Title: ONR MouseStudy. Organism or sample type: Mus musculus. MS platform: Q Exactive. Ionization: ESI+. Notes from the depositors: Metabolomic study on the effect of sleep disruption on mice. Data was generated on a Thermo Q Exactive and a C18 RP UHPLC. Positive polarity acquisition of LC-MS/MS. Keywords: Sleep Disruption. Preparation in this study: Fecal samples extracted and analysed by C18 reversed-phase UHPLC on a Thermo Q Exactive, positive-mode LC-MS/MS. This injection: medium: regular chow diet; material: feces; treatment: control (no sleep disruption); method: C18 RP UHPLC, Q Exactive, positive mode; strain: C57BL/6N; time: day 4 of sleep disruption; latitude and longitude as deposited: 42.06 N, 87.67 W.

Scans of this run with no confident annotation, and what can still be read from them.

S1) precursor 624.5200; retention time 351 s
strong (>30%): 59.050 [C3H7O+] 67.055 [C5H7+] 81.070 [C6H9+] 95.086 [C7H11+] 109.101 [C8H13+] 279.232 [C18H31O2+]
medium (5-30%): 69.070 [C5H9+] 79.055 [C6H7+] 83.086 [C6H11+] 93.070 [C7H9+] 97.101 [C7H13+] 105.070 [C8H9+] 107.086 [C8H11+] 119.085 [C9H11+] 121.101 123.117 [C9H15+] 131.086 [C10H11+] 133.101 [C10H13+] 137.133 [C10H17+] 147.117 [C11H15+] 149.133 [C11H17+] 293.246 [C19H33O2+]
Result: Likely formula C37H66O6 ([M+NH4]+, ion C37H70NO6+). (p = 0.77)

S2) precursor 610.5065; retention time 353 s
strong (>30%): 59.050 [C3H7O+] 67.055 [C5H7+] 69.070 [C5H9+] 81.070 [C6H9+] 83.086 [C6H11+] 93.070 [C7H9+] 95.086 [C7H11+] 107.086 [C8H11+] 109.101 [C8H13+] 121.101 133.101 [C10H13+] 135.117 [C10H15+] 149.132 [C11H17+] 277.215 [C18H29O2+] 279.231 [C18H31O2+] 282.279 [C18H36NO+]
medium (5-30%): 97.101 [C7H13+] 119.085 [C9H11+] 123.117 [C9H15+] 147.117 [C11H15+] 295.226 [C18H31O3+] 310.310 [C20H40NO+]
Result: Tentative composition C36H68NO6+. A better scan would help confirm this. (p = 0.63)

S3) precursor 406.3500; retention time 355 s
strong (>30%): 73.029 [C3H5O2+] 89.060 151.096 [C6H15O4+]
medium (5-30%): 53.016 57.070 [C4H9+] 69.070 [C5H9+] 71.086 [C5H11+] 81.070 [C6H9+] 111.118 [C8H15+] 133.086 147.118 [C11H15+] 223.082 231.866 400.112
weak (<5%): 58.944 66.962 88.046
Result: Likely formula C22H44O5 ([M+NH4]+, ion C22H48NO5+). (p = 0.88).
Ranked candidates for C22H44O5 [M+NH4]+: CCCCCCCCCCCCCCCOCCOCCOCCOC=O (in silico), p=16%; something else, p=84%

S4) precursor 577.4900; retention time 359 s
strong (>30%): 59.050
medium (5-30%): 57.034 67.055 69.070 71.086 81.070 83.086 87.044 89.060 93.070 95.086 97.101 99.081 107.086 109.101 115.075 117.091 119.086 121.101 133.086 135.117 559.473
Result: By mass alone: 135.117 C10H15+, 119.086 C9H11+, 109.101 C8H13+, 107.086 C8H11+, 97.101 C7H13+, 95.086 C7H11+, 93.070 C7H9+, 89.060 C4H9O2+, 87.044 C4H7O2+, 83.086 C6H11+, 81.070 C6H9+, 71.086 C5H11+, 69.070 C5H9+, 67.055 C5H7+, 59.050 C3H7O+, 57.034 C3H5O+.

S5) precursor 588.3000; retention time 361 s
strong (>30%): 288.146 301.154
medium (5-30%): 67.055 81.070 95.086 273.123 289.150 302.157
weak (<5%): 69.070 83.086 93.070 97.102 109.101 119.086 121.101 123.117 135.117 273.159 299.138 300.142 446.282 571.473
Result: By mass alone: 95.086 C7H11+, 81.070 C6H9+, 67.055 C5H7+.

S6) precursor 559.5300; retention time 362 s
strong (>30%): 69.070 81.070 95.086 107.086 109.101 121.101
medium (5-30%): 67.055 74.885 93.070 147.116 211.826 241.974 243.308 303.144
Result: Ranked ion formulas (unconfirmed): C34H71O5+, score 0.68. If right, neutral C34H70O5, [M+H]+. Under C34H71O5+: fragments: 147.116 C11H15+, 109.101 C8H13+, 107.086 C8H11+, 95.086 C7H11+, 93.070 C7H9+, 81.070 C6H9+, 69.070 C5H9+, 67.055 C5H7+.

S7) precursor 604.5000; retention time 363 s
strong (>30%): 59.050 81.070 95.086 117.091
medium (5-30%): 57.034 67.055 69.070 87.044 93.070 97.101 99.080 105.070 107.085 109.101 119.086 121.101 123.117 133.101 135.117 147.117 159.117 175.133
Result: By mass alone: 159.117 C12H15+, 147.117 C11H15+, 135.117 C10H15+, 133.101 C10H13+, 123.117 C9H15+, 119.086 C9H11+, 109.101 C8H13+, 107.085 C8H11+, 105.070 C8H9+, 97.101 C7H13+, 95.086 C7H11+, 93.070 C7H9+, 87.044 C4H7O2+, 81.070 C6H9+, 69.070 C5H9+, 67.055 C5H7+, 59.050 C3H7O+, 57.034 C3H5O+. Ranked ion formulas (unconfirmed): C34H70NO5S+, score 0.18.

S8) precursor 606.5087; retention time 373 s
strong (>30%): 59.050 [C3H7O+] 67.055 [C5H7+] 69.070 [C5H9+] 81.070 [C6H9+] 83.086 [C6H11+] 93.070 [C7H9+] 95.086 [C7H11+] 97.101 [C7H13+] 109.101 [C8H13+] 119.086 [C9H11+] 121.101 135.117 [C10H15+] 571.471 [C37H63O4+ (loss of H2O + NH3)]
medium (5-30%): 71.086 [C5H11+] 107.086 [C8H11+] 123.117 [C9H15+] 133.101 [C10H13+] 145.101 [C11H13+] 149.133 [C11H17+] 265.216 [C17H29O2+] 403.358 [C27H47O2+] 489.394 [C31H53O4+ (loss of C6H15NO)]
Result: Likely formula C37H64O5 ([M+NH4]+, ion C37H68NO5+). (p = 0.72)

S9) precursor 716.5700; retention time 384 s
strong (>30%): 264.268 [C18H34N+]
medium (5-30%): 59.050 [C3H7O+] 252.268 [C17H34N+] 265.271 518.493 [C34H64NO2+ (loss of C6H14O7)] 519.497 536.503 [C34H66NO3+ (loss of C6H12O6)]
weak (<5%): 57.034 91.926 95.086 97.101 117.091 126.066 135.093 175.133 233.173 282.278 371.251 506.491 [C33H64NO2+] 537.507
Result: Likely the lipid HexCer 34:1;O3 (C40H77NO9, [M+H]+). (p = 0.70)

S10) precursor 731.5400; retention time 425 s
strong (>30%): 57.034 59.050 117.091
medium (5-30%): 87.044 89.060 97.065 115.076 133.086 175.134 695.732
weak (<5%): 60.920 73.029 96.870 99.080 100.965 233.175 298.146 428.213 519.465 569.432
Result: By mass alone: 89.060 C4H9O2+, 87.044 C4H7O2+, 59.050 C3H7O+, 57.034 C3H5O+.
